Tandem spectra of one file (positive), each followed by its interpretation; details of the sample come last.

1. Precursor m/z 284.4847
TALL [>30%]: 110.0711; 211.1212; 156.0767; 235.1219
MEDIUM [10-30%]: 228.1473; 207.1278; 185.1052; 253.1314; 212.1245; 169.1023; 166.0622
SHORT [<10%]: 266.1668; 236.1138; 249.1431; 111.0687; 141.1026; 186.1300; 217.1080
No annotation. Observed at 49 s.

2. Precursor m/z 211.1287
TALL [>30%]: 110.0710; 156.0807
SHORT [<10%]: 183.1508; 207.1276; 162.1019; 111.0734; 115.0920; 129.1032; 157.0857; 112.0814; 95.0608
Fragments with one fitting formula: 110.0710 C5H8N3+. Observed at 50 s.

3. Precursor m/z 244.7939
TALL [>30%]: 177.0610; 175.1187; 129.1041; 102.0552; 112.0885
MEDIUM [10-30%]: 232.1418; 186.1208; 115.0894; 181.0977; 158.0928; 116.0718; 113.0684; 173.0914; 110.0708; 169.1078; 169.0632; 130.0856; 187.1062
No confident match or formula. Observed at 51 s.

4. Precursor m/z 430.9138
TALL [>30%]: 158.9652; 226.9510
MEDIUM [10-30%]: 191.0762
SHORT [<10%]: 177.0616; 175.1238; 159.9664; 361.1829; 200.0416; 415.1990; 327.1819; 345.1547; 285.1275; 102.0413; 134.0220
Likely salt cluster ion: C6O6F9Na4+. Observed at 55 s.

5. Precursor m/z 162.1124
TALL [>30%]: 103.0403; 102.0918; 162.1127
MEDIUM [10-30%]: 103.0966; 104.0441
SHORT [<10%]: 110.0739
Ion formula C7H16NO3+; adduct and structure open. A better scan would help confirm this. Observed at 56 s.

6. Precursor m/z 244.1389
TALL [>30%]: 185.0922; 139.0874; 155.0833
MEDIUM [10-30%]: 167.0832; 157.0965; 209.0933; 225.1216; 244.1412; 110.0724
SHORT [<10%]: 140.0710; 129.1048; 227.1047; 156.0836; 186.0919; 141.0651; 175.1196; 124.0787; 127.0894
Fragments with one fitting formula: 140.0710 C7H10NO2+. Observed at 57 s.

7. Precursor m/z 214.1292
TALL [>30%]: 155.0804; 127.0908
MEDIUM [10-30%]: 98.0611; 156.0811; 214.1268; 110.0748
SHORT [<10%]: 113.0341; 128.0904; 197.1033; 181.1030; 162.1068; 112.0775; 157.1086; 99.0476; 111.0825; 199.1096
Ion C8H16N5O2+, likely [M+H]+ of C8H15N5O2; structure open. A better scan would help confirm this. Observed at 58 s.
Possible structures for C8H15N5O2 [M+H]+ (probability): 2-[3-[(2S)-3,6-dioxopiperazin-2-yl]propyl]guanidine, NC(N)=NCCCC1NC(=O)CNC1=O, p=0.43 | none of these, p=0.57
Peak assignments: 98.0611 C5H8NO+ | 113.0341 C4H5N2O2+ | 155.0804 C5H9N5O+•

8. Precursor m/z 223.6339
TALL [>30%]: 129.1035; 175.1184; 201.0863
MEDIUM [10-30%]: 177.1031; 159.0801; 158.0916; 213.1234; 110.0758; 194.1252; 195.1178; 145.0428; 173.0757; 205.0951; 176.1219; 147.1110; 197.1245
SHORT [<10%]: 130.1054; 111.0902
Not annotated. Observed at 59 s.

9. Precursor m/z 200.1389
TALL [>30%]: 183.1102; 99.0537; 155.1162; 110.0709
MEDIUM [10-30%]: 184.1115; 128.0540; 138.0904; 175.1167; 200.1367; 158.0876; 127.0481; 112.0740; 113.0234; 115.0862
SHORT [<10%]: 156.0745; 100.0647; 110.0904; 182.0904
Tentative composition C9H18N3O2+. A better scan would help confirm this. Much of the strong signal is not assigned to this ion. Observed at 59 s.

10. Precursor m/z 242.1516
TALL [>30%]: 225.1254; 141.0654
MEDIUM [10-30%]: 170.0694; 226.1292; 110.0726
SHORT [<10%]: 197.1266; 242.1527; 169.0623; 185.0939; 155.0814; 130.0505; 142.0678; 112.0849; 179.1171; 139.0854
Losses from the precursor: NH3 to 225.1254. Fragments with one fitting formula: 130.0505 C5H8NO3+. Observed at 60 s.

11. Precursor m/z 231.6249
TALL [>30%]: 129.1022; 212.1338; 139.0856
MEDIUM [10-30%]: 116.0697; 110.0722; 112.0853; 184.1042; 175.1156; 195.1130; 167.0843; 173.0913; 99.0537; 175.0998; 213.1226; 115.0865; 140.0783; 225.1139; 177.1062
No confident match or formula. Observed at 60 s.

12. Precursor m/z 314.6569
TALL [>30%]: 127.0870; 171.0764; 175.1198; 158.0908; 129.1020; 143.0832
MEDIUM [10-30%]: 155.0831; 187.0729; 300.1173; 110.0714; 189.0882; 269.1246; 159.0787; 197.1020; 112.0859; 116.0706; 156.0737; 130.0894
Fragments with one fitting formula: 110.0714 C5H8N3+. Observed at 62 s.

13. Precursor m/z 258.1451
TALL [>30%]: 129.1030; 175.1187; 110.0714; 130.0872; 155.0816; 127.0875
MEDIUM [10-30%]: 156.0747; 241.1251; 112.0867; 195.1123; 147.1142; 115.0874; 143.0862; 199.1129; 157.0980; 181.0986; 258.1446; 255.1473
Ion C11H20N3O4+, likely [M+H]+ of C11H19N3O4; structure open. Observed at 62 s.

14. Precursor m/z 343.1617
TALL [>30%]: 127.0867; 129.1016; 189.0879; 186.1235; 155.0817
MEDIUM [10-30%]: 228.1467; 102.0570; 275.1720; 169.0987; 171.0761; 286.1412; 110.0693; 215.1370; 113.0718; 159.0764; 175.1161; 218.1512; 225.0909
Fragments with one fitting formula: 171.0761 C7H11N2O3+, 159.0764 C6H11N2O3+, 155.0817 C7H11N2O2+, 113.0718 C5H9N2O+. Observed at 63 s.

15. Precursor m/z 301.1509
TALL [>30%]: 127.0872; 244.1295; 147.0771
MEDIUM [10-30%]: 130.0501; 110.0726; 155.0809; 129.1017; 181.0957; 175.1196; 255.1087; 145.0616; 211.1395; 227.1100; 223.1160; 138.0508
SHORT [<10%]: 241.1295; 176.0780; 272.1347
Ion C12H21N4O5+, likely [M+H]+ of C12H20N4O5; structure open. A better scan would help confirm this. Observed at 64 s.
Possible structures for C12H20N4O5 [M+H]+ (probability): Gly-Pro-Gln, NCC(=O)N1CCCC1C(=O)NC(CCC(N)=O)C(=O)O, p=0.40 | none of these, p=0.60
Peak assignments: 127.0872 C6H11N2O+ | 129.1017 C6H13N2O+ | 130.0501 C5H8NO3+ | 145.0616 C5H9N2O3+ | 147.0771 C5H11N2O3+ | 155.0809 C7H11N2O2+ | 175.1196 C6H15N4O2+ | 241.1295 C10H17N4O3+ | 244.1295 C10H18N3O4+ | 255.1087 C10H15N4O4+

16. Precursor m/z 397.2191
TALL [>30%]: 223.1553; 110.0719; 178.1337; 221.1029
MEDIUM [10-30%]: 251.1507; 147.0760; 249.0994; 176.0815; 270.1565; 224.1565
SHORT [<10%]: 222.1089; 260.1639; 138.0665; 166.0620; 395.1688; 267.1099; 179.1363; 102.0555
Tentatively CC(C)CC(NC(=O)C(N)Cc1cnc[nH]1)C(=O)NC(CCC(N)=O)C(=O)O or a related isomer (C17H28N6O5, [M+H]+). Likely class: Polypeptides. Observed at 64 s.
Possible structures for C17H28N6O5 [M+H]+ (probability): CC(C)CC(NC(=O)C(N)Cc1cnc[nH]1)C(=O)NC(CCC(N)=O)C(=O)O, p=0.10 | CCC(C)C(NC(=O)C(N)Cc1cnc[nH]1)C(=O)NC(CCC(N)=O)C(=O)O, p=0.04 | none of these, p=0.86
Peak assignments: 102.0555 C4H8NO2+ | 110.0719 C5H8N3+ | 138.0665 C6H8N3O+ | 147.0760 C5H11N2O3+ | 166.0620 C7H8N3O2+ | 176.0815 C9H10N3O+ | 178.1337 C10H16N3+ | 221.1029 C10H13N4O2+ | 249.0994 C11H13N4O3+ | 251.1507 C12H19N4O2+ | 267.1099 C11H15N4O4+ | 270.1565 C11H20N5O3+

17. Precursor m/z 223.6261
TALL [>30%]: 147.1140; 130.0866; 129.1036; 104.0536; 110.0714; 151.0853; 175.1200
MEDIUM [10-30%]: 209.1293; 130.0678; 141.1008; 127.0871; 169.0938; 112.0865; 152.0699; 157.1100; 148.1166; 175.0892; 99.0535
No confident match or formula. Observed at 65 s.

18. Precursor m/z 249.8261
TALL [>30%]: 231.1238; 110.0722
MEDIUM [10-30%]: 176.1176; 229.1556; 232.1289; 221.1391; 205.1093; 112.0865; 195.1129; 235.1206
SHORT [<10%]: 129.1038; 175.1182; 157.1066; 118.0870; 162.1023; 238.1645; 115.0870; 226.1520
No confident match or formula. Observed at 65 s.

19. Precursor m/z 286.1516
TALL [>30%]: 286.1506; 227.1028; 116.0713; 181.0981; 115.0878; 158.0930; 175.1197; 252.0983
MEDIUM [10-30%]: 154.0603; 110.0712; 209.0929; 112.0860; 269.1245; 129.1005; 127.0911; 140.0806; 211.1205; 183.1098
Ion C11H20N5O4+, likely [M+H]+ of C11H19N5O4; structure open. Likely class: Carboxylic acids and derivatives. Observed at 67 s.
Possible structures for C11H19N5O4 [M+H]+ (probability): NC(N)=NCCCC(NC(=O)C1CCC(=O)N1)C(=O)O, p=0.20 | none of these, p=0.80
Peak assignments: 110.0712 C5H8N3+ | 116.0713 C5H10NO2+ | 154.0603 C6H8N3O2+ | 158.0930 C6H12N3O2+ | 175.1197 C6H15N4O2+ | 181.0981 C9H13N2O2+ | 183.1098 C4H15N4O4+ | 209.0929 C10H13N2O3+ | 227.1028 C10H15N2O4+ | 269.1245 C11H17N4O4+ | 286.1506 precursor

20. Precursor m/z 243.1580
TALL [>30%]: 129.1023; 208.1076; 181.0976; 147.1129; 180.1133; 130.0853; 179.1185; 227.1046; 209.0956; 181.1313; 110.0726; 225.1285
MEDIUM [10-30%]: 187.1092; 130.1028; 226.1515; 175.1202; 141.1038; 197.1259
No confident match or formula. Observed at 70 s.

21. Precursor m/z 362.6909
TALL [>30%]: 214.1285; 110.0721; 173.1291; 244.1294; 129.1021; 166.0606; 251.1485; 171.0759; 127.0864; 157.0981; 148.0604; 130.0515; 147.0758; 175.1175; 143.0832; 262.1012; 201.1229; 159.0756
Fragments with one fitting formula: 147.0758 C5H11N2O3+. Observed at 74 s.

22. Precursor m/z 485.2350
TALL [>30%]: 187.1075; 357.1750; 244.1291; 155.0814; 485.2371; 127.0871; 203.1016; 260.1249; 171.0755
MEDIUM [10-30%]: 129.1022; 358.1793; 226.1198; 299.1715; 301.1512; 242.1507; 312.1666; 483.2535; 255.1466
Fragments with one fitting formula: 127.0871 C6H11N2O+. Observed at 74 s.

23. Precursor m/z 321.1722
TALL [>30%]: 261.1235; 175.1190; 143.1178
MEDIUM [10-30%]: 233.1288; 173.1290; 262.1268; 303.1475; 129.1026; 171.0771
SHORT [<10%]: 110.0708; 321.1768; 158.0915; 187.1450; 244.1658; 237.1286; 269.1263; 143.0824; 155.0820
Fragments with one fitting formula: 129.1026 C6H13N2O+, 110.0708 C5H8N3+. Observed at 75 s.

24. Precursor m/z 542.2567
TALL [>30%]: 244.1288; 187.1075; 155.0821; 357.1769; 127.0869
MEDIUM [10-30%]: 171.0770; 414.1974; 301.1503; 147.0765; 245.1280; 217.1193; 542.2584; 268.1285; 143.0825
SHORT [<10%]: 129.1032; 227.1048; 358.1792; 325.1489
Fragments with one fitting formula: 147.0765 C5H11N2O3+, 129.1032 C6H13N2O+, 127.0869 C6H11N2O+. Observed at 75 s.

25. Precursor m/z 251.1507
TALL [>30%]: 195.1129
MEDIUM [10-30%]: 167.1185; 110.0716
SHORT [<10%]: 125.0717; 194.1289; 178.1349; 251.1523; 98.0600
Ion C12H19N4O2+, likely [M+H]+ of C12H18N4O2; structure open. Likely class: Carboxylic acids and derivatives. Observed at 76 s.
Possible structures for C12H18N4O2 [M+H]+ (probability): Cyclo(histidyl-leucyl), CC(C)CC1NC(=O)C(Cc2cnc[nH]2)NC1=O, p=0.37 | none of these, p=0.63
Peak assignments: 110.0716 C5H8N3+ | 125.0717 C6H9N2O+ | 167.1185 C9H15N2O+ | 178.1349 C10H16N3+ | 194.1289 C10H16N3O+ | 195.1129 C10H15N2O2+ | 251.1523 precursor

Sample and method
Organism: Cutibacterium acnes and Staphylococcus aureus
Instrument: maXis
Run details: extract: methanol-water (4:1); strain: KPA171202 and JE2; medium: BHI with XAD16; setting: anaerobic; method: C18 reversed phase, maXis Q-TOF, ESI positive; material: culture XAD16 extract; treatment: coculture
Data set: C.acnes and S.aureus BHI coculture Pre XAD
